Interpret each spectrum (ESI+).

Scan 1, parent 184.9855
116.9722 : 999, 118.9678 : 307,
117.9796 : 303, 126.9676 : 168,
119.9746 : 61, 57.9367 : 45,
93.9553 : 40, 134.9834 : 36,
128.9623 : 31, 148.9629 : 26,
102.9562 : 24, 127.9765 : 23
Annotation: Reads as inorganic or metal-containing ion. Confidence 0.80. Observed at 651 s.

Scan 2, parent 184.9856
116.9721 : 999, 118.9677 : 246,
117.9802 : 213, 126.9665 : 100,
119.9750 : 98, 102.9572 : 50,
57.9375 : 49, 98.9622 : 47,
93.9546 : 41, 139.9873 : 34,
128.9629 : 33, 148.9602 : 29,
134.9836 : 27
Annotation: Reads as inorganic or metal-containing ion. Confidence 0.80. Observed at 624 s.

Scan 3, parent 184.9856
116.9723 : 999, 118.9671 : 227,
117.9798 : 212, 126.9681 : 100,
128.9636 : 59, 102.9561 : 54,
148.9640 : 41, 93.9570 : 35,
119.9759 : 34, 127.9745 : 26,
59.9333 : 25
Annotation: Reads as inorganic or metal-containing ion. Confidence 0.80. Observed at 662 s.

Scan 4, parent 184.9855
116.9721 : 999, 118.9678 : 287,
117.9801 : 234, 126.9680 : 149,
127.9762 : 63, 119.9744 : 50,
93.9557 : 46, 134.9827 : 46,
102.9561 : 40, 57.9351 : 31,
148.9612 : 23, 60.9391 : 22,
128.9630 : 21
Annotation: Reads as inorganic or metal-containing ion. Confidence 0.80. Observed at 664 s.

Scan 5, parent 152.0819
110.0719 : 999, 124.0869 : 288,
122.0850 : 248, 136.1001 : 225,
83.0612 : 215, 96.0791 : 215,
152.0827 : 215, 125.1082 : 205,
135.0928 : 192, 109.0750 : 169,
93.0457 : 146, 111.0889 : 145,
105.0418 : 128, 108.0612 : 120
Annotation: Ion C7H10N3O+, likely [M+H]+ of C7H9N3O; structure open. Confidence 0.89. Observed at 726 s.
Annotated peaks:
83.0612 = C4H7N2+ (loss of C3H3NO)
93.0457 = C5H5N2+ (loss of C2H5NO)
96.0791 = C6H10N+ (loss of CN2O)
109.0750 = C6H9N2+ (loss of HNCO)
110.0719 = C5H8N3+ (loss of C2H2O)
124.0869 = C6H10N3+ (loss of CO)
152.0827 = precursor
Structure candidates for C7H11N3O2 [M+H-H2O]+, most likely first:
1-Methyl-L-histidine, Cn1cnc(CC(N)C(=O)O)c1 17%
something else 83%

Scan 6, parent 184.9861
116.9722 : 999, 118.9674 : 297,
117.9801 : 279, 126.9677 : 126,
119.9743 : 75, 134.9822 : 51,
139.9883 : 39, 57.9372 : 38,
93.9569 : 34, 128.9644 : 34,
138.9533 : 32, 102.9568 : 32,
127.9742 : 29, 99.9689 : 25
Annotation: Reads as inorganic or metal-containing ion. Confidence 0.80. Observed at 705 s.

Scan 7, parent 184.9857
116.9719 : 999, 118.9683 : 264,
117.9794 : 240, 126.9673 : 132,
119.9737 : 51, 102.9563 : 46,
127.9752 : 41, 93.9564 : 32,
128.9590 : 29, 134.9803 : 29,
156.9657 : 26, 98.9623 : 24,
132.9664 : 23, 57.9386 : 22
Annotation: Reads as inorganic or metal-containing ion. Confidence 0.80. Observed at 707 s.

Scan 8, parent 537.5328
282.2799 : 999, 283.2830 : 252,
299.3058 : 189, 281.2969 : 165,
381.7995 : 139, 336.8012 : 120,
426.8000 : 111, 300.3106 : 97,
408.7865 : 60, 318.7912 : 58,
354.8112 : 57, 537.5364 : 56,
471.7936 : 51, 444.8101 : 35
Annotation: Tentatively N-[2-(hexadecanoylamino)ethyl]hexadecanamide, CCCCCCCCCCCCCCCC(=O)NCCNC(=O)CCCCCCCCCCCCCCC or a related isomer (C34H68N2O2, [M+H]+). Class: Fatty Acyls. A better scan would help confirm this. Confidence 0.53. Observed at 681 s.
Annotated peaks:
281.2969 = C18H37N2+
282.2799 = C18H36NO+
299.3058 = C18H39N2O+
537.5364 = precursor
Structure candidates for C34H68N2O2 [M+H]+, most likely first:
N-[2-(hexadecanoylamino)ethyl]hexadecanamide, CCCCCCCCCCCCCCCC(=O)NCCNC(=O)CCCCCCCCCCCCCCC 53%
something else 47%

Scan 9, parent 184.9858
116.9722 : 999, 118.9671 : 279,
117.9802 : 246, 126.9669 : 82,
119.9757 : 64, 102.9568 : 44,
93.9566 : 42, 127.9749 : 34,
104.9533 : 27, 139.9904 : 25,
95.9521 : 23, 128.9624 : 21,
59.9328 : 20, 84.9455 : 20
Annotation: Reads as inorganic or metal-containing ion. Confidence 0.80. Observed at 633 s.

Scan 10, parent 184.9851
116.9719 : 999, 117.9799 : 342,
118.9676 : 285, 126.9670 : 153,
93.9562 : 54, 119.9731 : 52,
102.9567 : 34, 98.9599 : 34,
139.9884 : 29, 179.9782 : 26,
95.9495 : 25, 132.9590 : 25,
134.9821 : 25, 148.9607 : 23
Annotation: Reads as inorganic or metal-containing ion. Confidence 0.80. Observed at 630 s.

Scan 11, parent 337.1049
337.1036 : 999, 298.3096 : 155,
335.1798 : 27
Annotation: Best ion formula, uncertain: C18H18NaO5+. A better scan would help confirm this. Observed at 545 s.

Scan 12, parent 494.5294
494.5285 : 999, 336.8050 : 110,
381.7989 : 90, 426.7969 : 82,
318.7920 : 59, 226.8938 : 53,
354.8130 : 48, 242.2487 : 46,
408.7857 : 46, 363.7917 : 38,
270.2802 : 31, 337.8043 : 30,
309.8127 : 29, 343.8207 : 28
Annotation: Reads as inorganic or metal-containing ion. Confidence 0.80. Observed at 659 s.

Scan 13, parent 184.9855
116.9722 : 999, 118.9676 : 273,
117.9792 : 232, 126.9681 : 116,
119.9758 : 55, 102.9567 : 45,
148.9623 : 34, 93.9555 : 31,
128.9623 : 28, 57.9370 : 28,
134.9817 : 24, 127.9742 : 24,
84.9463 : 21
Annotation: Reads as inorganic or metal-containing ion. Confidence 0.80. Observed at 697 s.

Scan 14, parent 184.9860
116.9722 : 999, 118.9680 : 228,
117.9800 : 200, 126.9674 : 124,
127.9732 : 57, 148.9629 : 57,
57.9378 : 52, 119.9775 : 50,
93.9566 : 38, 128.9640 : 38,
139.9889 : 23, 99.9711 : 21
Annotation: Reads as inorganic or metal-containing ion. Confidence 0.80. Observed at 647 s.

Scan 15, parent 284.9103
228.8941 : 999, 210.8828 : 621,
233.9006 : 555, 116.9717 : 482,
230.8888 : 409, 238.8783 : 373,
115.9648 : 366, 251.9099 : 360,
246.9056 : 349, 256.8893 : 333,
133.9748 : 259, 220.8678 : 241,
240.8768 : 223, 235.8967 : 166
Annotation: Reads as inorganic or metal-containing ion. Confidence 0.80. Observed at 654 s.

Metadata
Acquired on: maXis
Study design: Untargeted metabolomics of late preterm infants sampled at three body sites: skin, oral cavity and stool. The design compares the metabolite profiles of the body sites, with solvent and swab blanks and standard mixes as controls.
Sample: method: C18 RP-UPLC maXis Impact positive mode; run type: blank
MassIVE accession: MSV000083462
